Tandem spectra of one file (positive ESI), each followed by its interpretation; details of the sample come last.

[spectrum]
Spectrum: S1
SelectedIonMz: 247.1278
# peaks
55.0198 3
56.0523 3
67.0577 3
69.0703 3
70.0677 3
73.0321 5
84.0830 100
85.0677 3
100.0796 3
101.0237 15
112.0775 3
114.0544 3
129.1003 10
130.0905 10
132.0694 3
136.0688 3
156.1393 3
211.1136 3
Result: Tentatively 6-amino-2-(3-carboxypropanoylamino)hexanoic acid, NCCCCC(NC(=O)CCC(=O)O)C(=O)O (C10H18N2O5, [M+H]+). Class: Carboxylic acids and derivatives. tR 6.9 min.
Fragment ions: 84.0830 C5H10N+ (C5H9NO5 lost); 101.0237 C4H5O3+ (C6H14N2O2 lost)
Chance of each structure for C10H18N2O5 [M+H]+: 69% 6-amino-2-(3-carboxypropanoylamino)hexanoic acid, NCCCCC(NC(=O)CCC(=O)O)C(=O)O; 31% something else

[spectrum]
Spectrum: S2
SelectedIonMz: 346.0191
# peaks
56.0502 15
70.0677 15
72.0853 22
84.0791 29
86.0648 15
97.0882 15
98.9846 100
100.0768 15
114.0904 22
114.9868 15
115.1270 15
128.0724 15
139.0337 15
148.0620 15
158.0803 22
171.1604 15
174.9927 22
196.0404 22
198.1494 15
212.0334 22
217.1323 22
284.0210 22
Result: Fragments with one fitting formula: 56.0502 C3H6N+. Formula: undetermined. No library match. tR 6.9 min.

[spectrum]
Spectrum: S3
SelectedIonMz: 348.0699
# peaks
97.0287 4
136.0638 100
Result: [M+H]+ of C10H14N5O7P, probably adenosine 5'-monophosphate, Nc1ncnc2c1ncn2C1OC(COP(=O)(O)O)C(O)C1O. Class: Purine nucleotides. tR 6.9 min.
Fragment ions: 97.0287 C5H5O2+
Chance of each structure for C10H14N5O7P [M+H]+: 77% adenosine 5'-monophosphate, Nc1ncnc2c1ncn2C1OC(COP(=O)(O)O)C(O)C1O; 4% 2'-Adenylic acid, Nc1ncnc2c1ncn2C1OC(CO)C(O)C1OP(=O)(O)O; 3% 3'-AMP, Nc1ncnc2c1ncn2C1OC(CO)C(OP(=O)(O)O)C1O; 16% something else

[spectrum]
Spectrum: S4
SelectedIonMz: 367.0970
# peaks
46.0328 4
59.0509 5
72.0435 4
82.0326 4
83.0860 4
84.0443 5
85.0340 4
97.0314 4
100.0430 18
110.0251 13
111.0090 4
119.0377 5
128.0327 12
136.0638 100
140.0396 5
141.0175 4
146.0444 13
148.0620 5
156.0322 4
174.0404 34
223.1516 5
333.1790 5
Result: Fragments with one fitting formula: 110.0251 C5H4NO2+, 59.0509 C3H7O+. Formula: undetermined. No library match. tR 6.9 min.

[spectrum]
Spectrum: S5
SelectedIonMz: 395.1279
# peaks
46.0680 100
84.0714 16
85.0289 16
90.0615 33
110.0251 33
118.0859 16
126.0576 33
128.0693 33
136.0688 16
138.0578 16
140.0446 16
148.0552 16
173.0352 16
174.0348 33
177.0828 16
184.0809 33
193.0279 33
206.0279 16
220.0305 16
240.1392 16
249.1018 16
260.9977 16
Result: Fragments with one fitting formula: 126.0576 C6H8NO2+, 118.0859 C5H12NO2+, 110.0251 C5H4NO2+. Formula: undetermined. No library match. tR 6.9 min.

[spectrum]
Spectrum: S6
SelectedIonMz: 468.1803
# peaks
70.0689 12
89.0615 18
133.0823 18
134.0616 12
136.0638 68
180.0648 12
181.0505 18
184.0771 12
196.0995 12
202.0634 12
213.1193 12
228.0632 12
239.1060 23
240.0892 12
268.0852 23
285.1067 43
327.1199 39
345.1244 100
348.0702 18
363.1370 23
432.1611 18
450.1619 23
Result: Fragments with one fitting formula: 89.0615 C4H9O2+. Commonly read as 89.0615 (polyethylene glycol unit), though other structures fit. Formula: undetermined. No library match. tR 6.9 min.

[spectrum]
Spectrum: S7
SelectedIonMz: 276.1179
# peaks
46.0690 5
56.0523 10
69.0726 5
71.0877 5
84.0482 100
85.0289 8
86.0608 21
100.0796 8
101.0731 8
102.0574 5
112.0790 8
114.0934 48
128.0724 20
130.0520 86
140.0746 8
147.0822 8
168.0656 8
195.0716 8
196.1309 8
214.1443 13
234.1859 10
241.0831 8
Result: Ion formula C10H18N3O6+; adduct and structure open. Class: Carboxylic acids and derivatives. tR 6.9 min.
Fragment ions: 85.0289 C4H5O2+ (C6H13N3O4 lost); 86.0608 C4H8NO+ (C6H10N2O5 lost); 101.0731 C4H9N2O+ (C6H9NO5 lost); 114.0934 C6H12NO+ (C4H6N2O5 lost); 128.0724 C6H10NO2+ (C4H8N2O4 lost); 130.0520 C5H8NO3+ (C5H10N2O3 lost); 168.0656 C8H10NO3+ (C2H8N2O3 lost); 241.0831 C10H13N2O5+ (H2O + NH3 lost)

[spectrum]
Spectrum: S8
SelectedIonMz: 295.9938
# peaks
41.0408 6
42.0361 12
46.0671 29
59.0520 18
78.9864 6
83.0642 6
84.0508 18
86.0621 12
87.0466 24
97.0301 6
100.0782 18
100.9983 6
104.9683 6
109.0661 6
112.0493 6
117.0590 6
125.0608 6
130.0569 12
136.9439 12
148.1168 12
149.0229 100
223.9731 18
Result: Fragments with one fitting formula: 86.0621 C4H8NO+, 46.0671 C2H8N+. Formula: undetermined. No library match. The spectrum may be mixed. tR 6.9 min.

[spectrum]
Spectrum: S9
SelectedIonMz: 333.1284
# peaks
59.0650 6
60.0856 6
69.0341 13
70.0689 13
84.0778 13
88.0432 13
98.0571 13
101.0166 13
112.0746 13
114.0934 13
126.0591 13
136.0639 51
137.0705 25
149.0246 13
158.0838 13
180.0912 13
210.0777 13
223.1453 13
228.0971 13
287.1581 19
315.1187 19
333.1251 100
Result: Fragments with one fitting formula: 114.0934 C6H12NO+. Formula: undetermined. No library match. tR 6.9 min.

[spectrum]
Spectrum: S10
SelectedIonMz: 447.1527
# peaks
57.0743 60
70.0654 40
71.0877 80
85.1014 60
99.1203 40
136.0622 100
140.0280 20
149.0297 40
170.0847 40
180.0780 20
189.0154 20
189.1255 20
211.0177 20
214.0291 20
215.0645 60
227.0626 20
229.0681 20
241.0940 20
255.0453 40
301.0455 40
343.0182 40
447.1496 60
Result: Fragments with one fitting formula: 85.1014 C6H13+, 70.0654 C4H8N+. Commonly read as 70.0654 (proline immonium), though other structures fit. Formula: undetermined. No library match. The spectrum may be mixed. tR 6.9 min.

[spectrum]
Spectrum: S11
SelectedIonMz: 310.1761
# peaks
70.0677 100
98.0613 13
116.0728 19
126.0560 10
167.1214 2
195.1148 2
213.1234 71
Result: C15H24N3O4+; most likely C15H23N3O4 as [M+H]+. No structure assigned. tR 6.9 min.
Fragment ions: 98.0613 C5H8NO+; 116.0728 C5H10NO2+ (C10H14N2O2 lost); 126.0560 C6H8NO2+ (C9H16N2O2 lost); 213.1234 C10H17N2O3+ (C5H7NO lost)
Chance of each structure for C15H23N3O4 [M+H]+: 29% Pro-Pro-Pro, O=C(O)C1CCCN1C(=O)C1CCCN1C(=O)C1CCCN1; 4% CC=C(NC(=O)C1CCCN1C(=O)C1CCCN1)C(=O)OC (in silico); 67% something else

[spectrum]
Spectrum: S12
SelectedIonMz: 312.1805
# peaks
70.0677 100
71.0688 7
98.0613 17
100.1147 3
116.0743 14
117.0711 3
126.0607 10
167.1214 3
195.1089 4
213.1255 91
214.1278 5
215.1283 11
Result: Best ion formula, uncertain: C15H24N3O4+. What was isolated is the M+2 isotope of that ion. tR 6.9 min.

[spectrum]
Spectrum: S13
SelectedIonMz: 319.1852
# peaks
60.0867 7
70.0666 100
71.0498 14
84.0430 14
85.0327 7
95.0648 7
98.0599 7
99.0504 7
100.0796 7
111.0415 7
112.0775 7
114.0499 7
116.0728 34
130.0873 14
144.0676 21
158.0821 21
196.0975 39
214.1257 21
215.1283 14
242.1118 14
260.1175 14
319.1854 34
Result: Fragments with one fitting formula: 116.0728 C5H10NO2+, 70.0666 C4H8N+. Commonly read as 70.0666 (proline immonium), though other structures fit. Formula candidates: C14H27N2O6+ (72% of fragment height). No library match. tR 6.9 min.

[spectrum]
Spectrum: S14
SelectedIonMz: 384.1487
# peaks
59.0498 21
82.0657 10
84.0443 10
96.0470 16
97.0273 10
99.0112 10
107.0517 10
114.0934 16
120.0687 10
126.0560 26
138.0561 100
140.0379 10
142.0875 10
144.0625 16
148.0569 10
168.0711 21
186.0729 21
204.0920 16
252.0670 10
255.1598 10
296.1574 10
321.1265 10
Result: C14H26NO11+; most likely C14H25NO11 as [M+H]+. No structure assigned. Class: Organooxygen compounds. tR 6.9 min.
Fragment ions: 59.0498 C3H7O+; 82.0657 C5H8N+; 84.0443 C4H6NO+; 114.0934 C6H12NO+; 126.0560 C6H8NO2+; 138.0561 C7H8NO2+; 142.0875 C7H12NO2+
Chance of each structure for C14H25NO11 [M+H]+: 14% GlcNAcbeta1-3Galbeta, CC(=O)NC1C(OC2C(O)C(O)OC(CO)C2O)OC(CO)C(O)C1O; 11% beta-GalNAc-(1->4)-Gal, CC(=O)NC1C(OC2C(CO)OC(O)C(O)C2O)OC(CO)C(O)C1O; 5% beta-Galf-(1->4)-GlcpNAc, CC(=O)NC1C(O)OC(CO)C(OC2OC(C(O)CO)C(O)C2O)C1O; 5% beta-Galp-(1->6)-GlcNAcp, CC(=O)NC1C(O)OC(COC2OC(CO)C(O)C(O)C2O)C(O)C1O; 4% beta-GalpNAc-(1->2)-Galp, CC(=O)NC1C(OC2C(O)OC(CO)C(O)C2O)OC(CO)C(O)C1O; 61% something else

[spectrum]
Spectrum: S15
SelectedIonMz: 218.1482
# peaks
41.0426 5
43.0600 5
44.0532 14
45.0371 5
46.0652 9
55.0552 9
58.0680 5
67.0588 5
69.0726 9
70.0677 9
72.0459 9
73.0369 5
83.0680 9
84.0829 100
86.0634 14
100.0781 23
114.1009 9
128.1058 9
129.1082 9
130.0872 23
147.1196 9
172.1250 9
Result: Fragments with one fitting formula: 46.0652 C2H8N+. Formula: undetermined. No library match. tR 6.9 min.

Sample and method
Organism: Haliotis discus hannai
Instrument: ABI Sciex 5600 TripleTOF
Material: hepatopancreas
Method: positive ion mode, HILIC
Acclimation: 30 °C for 62 days
Treatment: 31 °C acute heat for 3 hours
Sample: chromatography: HILIC; Acquity UPLC BEH Amide (100 x 2.1mm, 1.7µm); heat exposure: group H exposure to 31°C for 3hours
Project: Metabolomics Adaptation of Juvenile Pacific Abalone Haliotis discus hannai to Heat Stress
